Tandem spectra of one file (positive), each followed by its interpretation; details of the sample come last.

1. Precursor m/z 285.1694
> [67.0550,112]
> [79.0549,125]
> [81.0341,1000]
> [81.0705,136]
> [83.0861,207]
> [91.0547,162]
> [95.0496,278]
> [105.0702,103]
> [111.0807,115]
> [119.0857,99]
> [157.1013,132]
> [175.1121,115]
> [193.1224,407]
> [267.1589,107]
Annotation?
Ion C15H25O5+, likely [M+H]+ of C15H24O5; structure open. Class: Fatty Acyls. CE 27.5.
Structure candidates for C15H24O5 [M+H]+, most likely first: O=C(CCCCCCCc1ccco1)OCC(O)CO (in silico) 0.11; CCC=CCC1C(=O)CCC1CC(=O)OCC(O)CO 0.10; other 0.79
Peak assignments: 67.0550: C5H7+; 79.0549: C6H7+; 81.0341: C5H5O+; 81.0705: C6H9+; 83.0861: C6H11+; 91.0547: C7H7+; 95.0496: C6H7O+; 105.0702: C8H9+; 111.0807: C7H11O+; 119.0857: C9H11+; 157.1013: C12H13+; 175.1121: C12H15O+; 193.1224: C12H17O2+ (C3H8O3 lost); 267.1589: C15H23O4+ (H2O lost)

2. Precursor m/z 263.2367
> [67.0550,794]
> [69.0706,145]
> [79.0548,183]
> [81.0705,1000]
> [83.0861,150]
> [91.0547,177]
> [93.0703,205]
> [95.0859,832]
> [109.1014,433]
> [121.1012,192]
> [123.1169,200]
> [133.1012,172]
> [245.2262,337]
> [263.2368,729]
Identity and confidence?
The ion is C18H31O+. Class: Fatty Acyls. CE 27.5.
Peak assignments: 67.0550: C5H7+; 69.0706: C5H9+; 79.0548: C6H7+; 81.0705: C6H9+; 83.0861: C6H11+; 91.0547: C7H7+; 93.0703: C7H9+; 95.0859: C7H11+; 109.1014: C8H13+; 121.1012: C9H13+; 123.1169: C9H15+; 133.1012: C10H13+; 245.2262: C18H29+ (H2O lost); 263.2368: C18H31O+ (precursor)

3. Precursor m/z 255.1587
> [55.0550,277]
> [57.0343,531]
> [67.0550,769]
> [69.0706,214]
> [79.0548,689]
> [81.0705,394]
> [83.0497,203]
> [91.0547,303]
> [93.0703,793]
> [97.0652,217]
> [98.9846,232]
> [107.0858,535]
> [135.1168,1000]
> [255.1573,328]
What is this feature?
Ion C14H23O4+, likely [M+H]+ of C14H22O4; structure open. CE 27.5.
Peak assignments: 55.0550: C4H7+; 57.0343: C3H5O+; 67.0550: C5H7+; 69.0706: C5H9+; 79.0548: C6H7+; 81.0705: C6H9+; 83.0497: C5H7O+; 91.0547: C7H7+; 93.0703: C7H9+; 97.0652: C6H9O+; 107.0858: C8H11+; 135.1168: C10H15+; 255.1573: C14H23O4+ (precursor)

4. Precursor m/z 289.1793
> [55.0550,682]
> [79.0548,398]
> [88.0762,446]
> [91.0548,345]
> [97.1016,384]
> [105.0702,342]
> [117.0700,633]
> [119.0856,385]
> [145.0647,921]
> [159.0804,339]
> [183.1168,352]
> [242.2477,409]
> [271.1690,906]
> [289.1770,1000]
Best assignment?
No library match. No formula scored well. Neutral losses: H2O to 271.1690. Small ions: 159.0804 C11H11O+, 145.0647 C10H9O+, 119.0856 C9H11+, 117.0700 C9H9+, 105.0702 C8H9+, 97.1016 C7H13+, 91.0548 C7H7+, 88.0762 C4H10NO+, 79.0548 C6H7+. Possible markers: 91.0548 (benzyl or tropylium). CE 27.5.

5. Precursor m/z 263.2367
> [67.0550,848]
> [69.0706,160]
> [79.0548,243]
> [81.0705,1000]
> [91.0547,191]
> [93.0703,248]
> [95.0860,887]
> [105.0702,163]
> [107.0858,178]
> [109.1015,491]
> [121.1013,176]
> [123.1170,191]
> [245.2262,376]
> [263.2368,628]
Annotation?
The ion is C18H31O+. Class: Fatty Acyls. CE 27.5.
Peak assignments: 67.0550: C5H7+; 69.0706: C5H9+; 79.0548: C6H7+; 81.0705: C6H9+; 91.0547: C7H7+; 93.0703: C7H9+; 95.0860: C7H11+; 105.0702: C8H9+; 107.0858: C8H11+; 109.1015: C8H13+; 121.1013: C9H13+; 123.1170: C9H15+; 245.2262: C18H29+ (H2O lost); 263.2368: C18H31O+ (precursor)

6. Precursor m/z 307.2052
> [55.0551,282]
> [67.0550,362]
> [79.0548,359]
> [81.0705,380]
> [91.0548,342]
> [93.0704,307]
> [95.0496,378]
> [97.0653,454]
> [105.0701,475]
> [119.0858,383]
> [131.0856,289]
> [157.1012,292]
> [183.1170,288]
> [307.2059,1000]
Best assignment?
Tentative composition C22H27O+. CE 27.5.
Peak assignments: 55.0551: C4H7+; 67.0550: C5H7+; 79.0548: C6H7+; 81.0705: C6H9+; 91.0548: C7H7+; 93.0704: C7H9+; 95.0496: C6H7O+; 97.0653: C6H9O+; 105.0701: C8H9+; 119.0858: C9H11+; 131.0856: C10H11+; 157.1012: C12H13+; 183.1170: C14H15+; 307.2059: C22H27O+ (precursor)

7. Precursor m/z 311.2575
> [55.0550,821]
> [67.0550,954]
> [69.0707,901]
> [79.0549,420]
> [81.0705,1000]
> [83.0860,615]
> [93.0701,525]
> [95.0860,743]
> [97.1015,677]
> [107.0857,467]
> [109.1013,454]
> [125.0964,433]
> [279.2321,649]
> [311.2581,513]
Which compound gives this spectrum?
A weak lead: FA 18:2;O methyl ester, C19H34O3, [M+H]+. CE 27.5.
Peak assignments: 55.0550: C4H7+; 67.0550: C5H7+; 69.0707: C5H9+; 79.0549: C6H7+; 81.0705: C6H9+; 83.0860: C6H11+; 93.0701: C7H9+; 95.0860: C7H11+; 97.1015: C7H13+; 107.0857: C8H11+; 109.1013: C8H13+; 125.0964: C8H13O+; 279.2321: C18H31O2+ (CH4O lost); 311.2581: C19H35O3+ (precursor)

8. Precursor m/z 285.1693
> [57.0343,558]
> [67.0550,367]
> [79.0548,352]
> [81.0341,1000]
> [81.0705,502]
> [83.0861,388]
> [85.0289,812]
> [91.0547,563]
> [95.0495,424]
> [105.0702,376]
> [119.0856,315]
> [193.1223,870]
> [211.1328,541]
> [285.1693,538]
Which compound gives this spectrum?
Ion C15H25O5+, likely [M+H]+ of C15H24O5; structure open. Class: Fatty Acyls. CE 27.5.
Structure candidates for C15H24O5 [M+H]+, most likely first: O=C(CCCCCCCc1ccco1)OCC(O)CO (in silico) 0.11; CCC=CCC1C(=O)CCC1CC(=O)OCC(O)CO 0.10; other 0.79
Peak assignments: 57.0343: C3H5O+; 67.0550: C5H7+; 79.0548: C6H7+; 81.0341: C5H5O+; 81.0705: C6H9+; 83.0861: C6H11+; 85.0289: C4H5O2+; 91.0547: C7H7+; 95.0495: C6H7O+; 105.0702: C8H9+; 119.0856: C9H11+; 193.1223: C12H17O2+ (C3H8O3 lost); 211.1328: C12H19O3+ (C3H6O2 lost); 285.1693: C15H25O5+ (precursor)

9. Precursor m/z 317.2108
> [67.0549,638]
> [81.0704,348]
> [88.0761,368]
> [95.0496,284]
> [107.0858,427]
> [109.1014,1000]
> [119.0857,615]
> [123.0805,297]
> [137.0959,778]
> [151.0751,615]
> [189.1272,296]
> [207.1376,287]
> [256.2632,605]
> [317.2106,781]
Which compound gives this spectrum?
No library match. No formula scored well. Small ions: 137.0959 C9H13O+, 123.0805 C8H11O+, 119.0857 C9H11+, 109.1014 C8H13+, 107.0858 C8H11+, 95.0496 C6H7O+, 88.0761 C4H10NO+, 81.0704 C6H9+. CE 27.5.

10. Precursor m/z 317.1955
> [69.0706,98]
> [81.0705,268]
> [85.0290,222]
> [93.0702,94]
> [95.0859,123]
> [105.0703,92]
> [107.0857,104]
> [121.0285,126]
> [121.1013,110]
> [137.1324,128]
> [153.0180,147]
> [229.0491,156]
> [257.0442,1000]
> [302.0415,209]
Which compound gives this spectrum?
Ion C16H29O6+, likely [M+H]+ of C16H28O6; structure open. CE 27.5.

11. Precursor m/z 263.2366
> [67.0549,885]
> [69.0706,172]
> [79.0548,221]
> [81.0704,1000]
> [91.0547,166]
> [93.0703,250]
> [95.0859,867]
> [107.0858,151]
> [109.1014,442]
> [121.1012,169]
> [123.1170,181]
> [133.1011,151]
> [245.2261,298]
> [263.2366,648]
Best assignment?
The ion is C18H31O+. Class: Fatty Acyls. CE 27.5.
Peak assignments: 67.0549: C5H7+; 69.0706: C5H9+; 79.0548: C6H7+; 81.0704: C6H9+; 91.0547: C7H7+; 93.0703: C7H9+; 95.0859: C7H11+; 107.0858: C8H11+; 109.1014: C8H13+; 121.1012: C9H13+; 123.1170: C9H15+; 133.1011: C10H13+; 245.2261: C18H29+ (H2O lost); 263.2366: C18H31O+ (precursor)

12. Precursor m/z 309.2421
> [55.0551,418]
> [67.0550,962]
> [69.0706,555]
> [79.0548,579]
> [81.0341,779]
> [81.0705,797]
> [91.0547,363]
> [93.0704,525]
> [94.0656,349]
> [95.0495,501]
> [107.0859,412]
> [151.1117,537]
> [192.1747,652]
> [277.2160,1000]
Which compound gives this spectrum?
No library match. No formula scored well. Neutral losses: CH4O to 277.2160. Small ions: 151.1117 C10H15O+, 107.0859 C8H11+, 95.0495 C6H7O+, 94.0656 C6H8N+, 93.0704 C7H9+, 91.0547 C7H7+, 81.0705 C6H9+, 79.0548 C6H7+. Possible markers: 91.0547 (benzyl or tropylium). CE 27.5.

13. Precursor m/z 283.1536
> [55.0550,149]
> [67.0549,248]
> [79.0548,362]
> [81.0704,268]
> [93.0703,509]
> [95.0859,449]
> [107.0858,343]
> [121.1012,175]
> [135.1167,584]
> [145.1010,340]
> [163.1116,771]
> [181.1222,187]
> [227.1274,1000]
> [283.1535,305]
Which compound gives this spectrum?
Ion C15H23O5+, likely [M+H]+ of C15H22O5; structure open. CE 27.5.
Peak assignments: 55.0550: C4H7+; 67.0549: C5H7+; 79.0548: C6H7+; 81.0704: C6H9+; 93.0703: C7H9+; 95.0859: C7H11+; 107.0858: C8H11+; 121.1012: C9H13+; 135.1167: C10H15+; 145.1010: C11H13+; 163.1116: C11H15O+; 181.1222: C11H17O2+; 227.1274: C12H19O4+ (C3H4O lost); 283.1535: C15H23O5+ (precursor)

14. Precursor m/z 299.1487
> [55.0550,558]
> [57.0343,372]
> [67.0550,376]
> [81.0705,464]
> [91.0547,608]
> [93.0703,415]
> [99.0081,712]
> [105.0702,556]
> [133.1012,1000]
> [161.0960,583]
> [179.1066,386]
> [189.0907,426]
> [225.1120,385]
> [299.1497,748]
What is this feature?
Ion C15H23O6+, likely [M+H]+ of C15H22O6; structure open. CE 27.5.
Peak assignments: 55.0550: C4H7+; 57.0343: C3H5O+; 67.0550: C5H7+; 81.0705: C6H9+; 91.0547: C7H7+; 93.0703: C7H9+; 99.0081: C4H3O3+; 105.0702: C8H9+; 133.1012: C10H13+; 161.0960: C11H13O+; 179.1066: C11H15O2+; 189.0907: C12H13O2+; 225.1120: C12H17O4+ (C3H6O2 lost); 299.1497: C15H23O6+ (precursor)

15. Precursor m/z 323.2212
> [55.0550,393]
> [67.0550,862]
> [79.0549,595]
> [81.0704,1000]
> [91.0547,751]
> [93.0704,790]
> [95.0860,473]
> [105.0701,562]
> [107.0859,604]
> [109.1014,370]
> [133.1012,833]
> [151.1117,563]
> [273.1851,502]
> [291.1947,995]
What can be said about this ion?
A weak lead: FA 18:4;O2 methyl ester, C19H30O4, [M+H]+. CE 27.5.
Peak assignments: 55.0550: C4H7+; 67.0550: C5H7+; 79.0549: C6H7+; 81.0704: C6H9+; 91.0547: C7H7+; 93.0704: C7H9+; 95.0860: C7H11+; 105.0701: C8H9+; 107.0859: C8H11+; 109.1014: C8H13+; 133.1012: C10H13+; 151.1117: C10H15O+; 273.1851: C18H25O2+ (CH6O2 lost)

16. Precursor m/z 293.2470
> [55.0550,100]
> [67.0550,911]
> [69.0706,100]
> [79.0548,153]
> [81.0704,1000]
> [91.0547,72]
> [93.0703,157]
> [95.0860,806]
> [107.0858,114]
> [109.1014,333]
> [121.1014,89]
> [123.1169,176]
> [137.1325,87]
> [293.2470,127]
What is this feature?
A weak lead: FA 18:3 methyl ester, C19H32O2, [M+H]+. CE 27.5.
Peak assignments: 55.0550: C4H7+; 67.0550: C5H7+; 69.0706: C5H9+; 79.0548: C6H7+; 81.0704: C6H9+; 91.0547: C7H7+; 93.0703: C7H9+; 95.0860: C7H11+; 107.0858: C8H11+; 109.1014: C8H13+; 121.1014: C9H13+; 123.1169: C9H15+; 137.1325: C10H17+; 293.2470: C19H33O2+ (precursor)

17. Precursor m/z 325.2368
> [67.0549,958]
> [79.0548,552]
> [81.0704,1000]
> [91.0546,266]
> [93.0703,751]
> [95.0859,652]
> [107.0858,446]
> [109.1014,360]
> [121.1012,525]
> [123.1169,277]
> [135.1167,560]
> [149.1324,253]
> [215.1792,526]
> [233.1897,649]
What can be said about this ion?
Probably MG 16:3, C19H32O4, as [M+H]+. CE 27.5.
Peak assignments: 67.0549: C5H7+; 79.0548: C6H7+; 81.0704: C6H9+; 91.0546: C7H7+; 93.0703: C7H9+; 95.0859: C7H11+; 107.0858: C8H11+; 109.1014: C8H13+; 121.1012: C9H13+; 123.1169: C9H15+; 135.1167: C10H15+; 149.1324: C11H17+; 215.1792: C16H23+; 233.1897: C16H25O+ (C3H8O3 lost)

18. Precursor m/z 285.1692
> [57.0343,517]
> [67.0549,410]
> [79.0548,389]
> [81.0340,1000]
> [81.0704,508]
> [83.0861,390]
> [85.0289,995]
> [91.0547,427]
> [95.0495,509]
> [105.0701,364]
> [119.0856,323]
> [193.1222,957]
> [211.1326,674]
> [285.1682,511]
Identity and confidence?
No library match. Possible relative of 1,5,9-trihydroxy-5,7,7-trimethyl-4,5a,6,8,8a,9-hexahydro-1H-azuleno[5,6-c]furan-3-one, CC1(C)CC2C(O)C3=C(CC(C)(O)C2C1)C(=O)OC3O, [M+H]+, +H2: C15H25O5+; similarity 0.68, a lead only. Candidate ion formulas, none certain: C15H25O5+ (score 0.77, explains 86%). The first would be C15H24O5 as [M+H]+. If C15H25O5+: main product ions: 211.1326 C12H19O3+, 193.1222 C12H17O2+, 119.0856 C9H11+, 105.0701 C8H9+, 95.0495 C6H7O+, 91.0547 C7H7+, 85.0289 C4H5O2+, 83.0861 C6H11+, 81.0704 C6H9+, 81.0340 C5H5O+, 79.0548 C6H7+, 67.0549 C5H7+, 57.0343 C3H5O+. CE 27.5.

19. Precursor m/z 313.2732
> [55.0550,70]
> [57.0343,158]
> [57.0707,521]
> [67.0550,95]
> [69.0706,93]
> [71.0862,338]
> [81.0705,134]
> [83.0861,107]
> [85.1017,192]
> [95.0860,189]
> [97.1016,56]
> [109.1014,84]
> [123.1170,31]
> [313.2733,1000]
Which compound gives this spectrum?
Probably MG 16:0, C19H38O4, as [M+H-H2O]+. CE 27.5.
Peak assignments: 55.0550: C4H7+; 57.0343: C3H5O+; 57.0707: C4H9+; 67.0550: C5H7+; 69.0706: C5H9+; 71.0862: C5H11+; 81.0705: C6H9+; 83.0861: C6H11+; 85.1017: C6H13+; 95.0860: C7H11+; 97.1016: C7H13+; 109.1014: C8H13+; 123.1170: C9H15+; 313.2733: C19H37O3+ (precursor)

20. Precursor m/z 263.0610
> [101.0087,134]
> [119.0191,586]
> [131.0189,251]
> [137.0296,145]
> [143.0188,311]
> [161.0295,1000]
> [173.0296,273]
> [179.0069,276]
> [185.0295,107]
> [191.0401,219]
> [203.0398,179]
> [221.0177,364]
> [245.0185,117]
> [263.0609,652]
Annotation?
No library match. No formula scored well. Neutral losses: C2H4O2 to 203.0398, C5H8O4 to 131.0189, C6H10O5 to 101.0087. CE 27.5.

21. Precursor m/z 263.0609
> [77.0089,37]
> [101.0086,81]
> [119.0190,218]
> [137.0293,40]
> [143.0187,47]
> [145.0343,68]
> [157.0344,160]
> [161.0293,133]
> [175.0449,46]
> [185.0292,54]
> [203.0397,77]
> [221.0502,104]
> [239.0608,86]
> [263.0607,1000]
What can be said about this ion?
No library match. No formula scored well. Neutral losses: C2H2O to 221.0502, C2H4O2 to 203.0397, C6H10O5 to 101.0086. CE 27.5.

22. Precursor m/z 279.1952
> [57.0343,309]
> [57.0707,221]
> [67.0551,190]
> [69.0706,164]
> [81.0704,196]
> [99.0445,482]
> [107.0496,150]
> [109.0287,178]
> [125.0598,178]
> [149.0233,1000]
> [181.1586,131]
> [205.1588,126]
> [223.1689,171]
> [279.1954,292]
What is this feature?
The ion is C17H27O3+. CE 27.5.
Peak assignments: 57.0343: C3H5O+; 57.0707: C4H9+; 67.0551: C5H7+; 69.0706: C5H9+; 81.0704: C6H9+; 99.0445: C5H7O2+; 107.0496: C7H7O+; 109.0287: C6H5O2+; 125.0598: C7H9O2+; 181.1586: C12H21O+ (C5H6O2 lost); 205.1588: C14H21O+ (C3H6O2 lost); 223.1689: C14H23O2+ (C3H4O lost); 279.1954: C17H27O3+ (precursor)

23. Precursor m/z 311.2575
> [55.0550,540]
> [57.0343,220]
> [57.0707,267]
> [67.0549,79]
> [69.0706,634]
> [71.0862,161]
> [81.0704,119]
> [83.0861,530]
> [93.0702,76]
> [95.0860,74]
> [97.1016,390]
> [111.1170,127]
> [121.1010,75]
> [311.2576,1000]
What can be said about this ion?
A weak lead: MG 16:1, C19H36O4, [M+H-H2O]+. CE 27.5.
Peak assignments: 55.0550: C4H7+; 57.0343: C3H5O+; 57.0707: C4H9+; 67.0549: C5H7+; 69.0706: C5H9+; 71.0862: C5H11+; 81.0704: C6H9+; 83.0861: C6H11+; 93.0702: C7H9+; 95.0860: C7H11+; 97.1016: C7H13+; 111.1170: C8H15+; 121.1010: C9H13+; 311.2576: C19H35O3+ (precursor)

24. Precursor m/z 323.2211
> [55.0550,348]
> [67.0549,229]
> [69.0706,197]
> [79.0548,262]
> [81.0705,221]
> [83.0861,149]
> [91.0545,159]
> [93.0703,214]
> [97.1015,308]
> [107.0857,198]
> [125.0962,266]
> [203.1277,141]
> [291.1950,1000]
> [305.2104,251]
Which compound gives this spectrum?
A weak lead: FA 18:4;O2 methyl ester, C19H30O4, [M+H]+. CE 27.5.
Peak assignments: 55.0550: C4H7+; 67.0549: C5H7+; 69.0706: C5H9+; 79.0548: C6H7+; 81.0705: C6H9+; 83.0861: C6H11+; 91.0545: C7H7+; 93.0703: C7H9+; 97.1015: C7H13+; 107.0857: C8H11+; 125.0962: C8H13O+; 203.1277: C10H19O4+; 291.1950: C18H27O3+ (CH4O lost)

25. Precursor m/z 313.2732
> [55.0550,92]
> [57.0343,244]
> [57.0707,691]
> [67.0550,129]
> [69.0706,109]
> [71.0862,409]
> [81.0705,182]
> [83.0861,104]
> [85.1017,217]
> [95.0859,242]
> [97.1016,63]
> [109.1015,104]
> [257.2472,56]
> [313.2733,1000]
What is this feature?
Probably MG 16:0, C19H38O4, as [M+H-H2O]+. CE 27.5.
Peak assignments: 55.0550: C4H7+; 57.0343: C3H5O+; 57.0707: C4H9+; 67.0550: C5H7+; 69.0706: C5H9+; 71.0862: C5H11+; 81.0705: C6H9+; 83.0861: C6H11+; 85.1017: C6H13+; 95.0859: C7H11+; 97.1016: C7H13+; 109.1015: C8H13+; 257.2472: C16H33O2+ (C3H4O lost); 313.2733: C19H37O3+ (precursor)

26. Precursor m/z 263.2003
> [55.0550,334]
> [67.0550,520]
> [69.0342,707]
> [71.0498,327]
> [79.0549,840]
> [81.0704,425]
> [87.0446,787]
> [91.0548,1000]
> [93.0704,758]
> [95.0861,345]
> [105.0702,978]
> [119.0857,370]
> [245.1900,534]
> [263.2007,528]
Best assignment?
A weak lead: FA 17:3;O, C17H28O3, [M+H-H2O]+. CE 27.5.
Peak assignments: 55.0550: C4H7+; 67.0550: C5H7+; 69.0342: C4H5O+; 71.0498: C4H7O+; 79.0549: C6H7+; 81.0704: C6H9+; 87.0446: C4H7O2+; 91.0548: C7H7+; 93.0704: C7H9+; 95.0861: C7H11+; 105.0702: C8H9+; 119.0857: C9H11+; 245.1900: C17H25O+ (H2O lost); 263.2007: C17H27O2+ (precursor)

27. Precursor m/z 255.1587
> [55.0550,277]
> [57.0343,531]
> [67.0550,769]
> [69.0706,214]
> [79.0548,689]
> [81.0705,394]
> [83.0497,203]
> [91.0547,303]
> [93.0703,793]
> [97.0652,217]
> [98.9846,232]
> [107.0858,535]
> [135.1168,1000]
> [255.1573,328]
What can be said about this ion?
Ion C14H23O4+, likely [M+H]+ of C14H22O4; structure open. CE 27.5.
Peak assignments: 55.0550: C4H7+; 57.0343: C3H5O+; 67.0550: C5H7+; 69.0706: C5H9+; 79.0548: C6H7+; 81.0705: C6H9+; 83.0497: C5H7O+; 91.0547: C7H7+; 93.0703: C7H9+; 97.0652: C6H9O+; 107.0858: C8H11+; 135.1168: C10H15+; 255.1573: C14H23O4+ (precursor)

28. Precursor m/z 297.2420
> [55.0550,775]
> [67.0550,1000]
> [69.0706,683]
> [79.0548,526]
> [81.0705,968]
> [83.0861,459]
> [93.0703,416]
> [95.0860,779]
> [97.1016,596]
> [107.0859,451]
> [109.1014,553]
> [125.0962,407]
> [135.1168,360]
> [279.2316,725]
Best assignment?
A weak lead: FA 18:1;O2, C18H34O4, [M+H-H2O]+. CE 27.5.
Peak assignments: 55.0550: C4H7+; 67.0550: C5H7+; 69.0706: C5H9+; 79.0548: C6H7+; 81.0705: C6H9+; 83.0861: C6H11+; 93.0703: C7H9+; 95.0860: C7H11+; 97.1016: C7H13+; 107.0859: C8H11+; 109.1014: C8H13+; 125.0962: C8H13O+; 135.1168: C10H15+; 279.2316: C18H31O2+ (H2O lost)

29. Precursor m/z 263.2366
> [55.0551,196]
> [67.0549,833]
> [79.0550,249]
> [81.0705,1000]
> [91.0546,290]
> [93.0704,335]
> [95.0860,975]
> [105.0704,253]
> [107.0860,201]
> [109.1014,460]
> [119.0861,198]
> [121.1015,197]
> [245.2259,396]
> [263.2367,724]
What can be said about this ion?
The ion is C18H31O+. Class: Fatty Acyls. CE 27.5.
Peak assignments: 55.0551: C4H7+; 67.0549: C5H7+; 79.0550: C6H7+; 81.0705: C6H9+; 91.0546: C7H7+; 93.0704: C7H9+; 95.0860: C7H11+; 105.0704: C8H9+; 107.0860: C8H11+; 109.1014: C8H13+; 119.0861: C9H11+; 121.1015: C9H13+; 245.2259: C18H29+ (H2O lost); 263.2367: C18H31O+ (precursor)

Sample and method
Species named by the depositors: Oenanthe javanica
MS platform: Q Exactive
Project: Reference metabolome of Oenanthe javanica, several tissues, redundant spectra removed
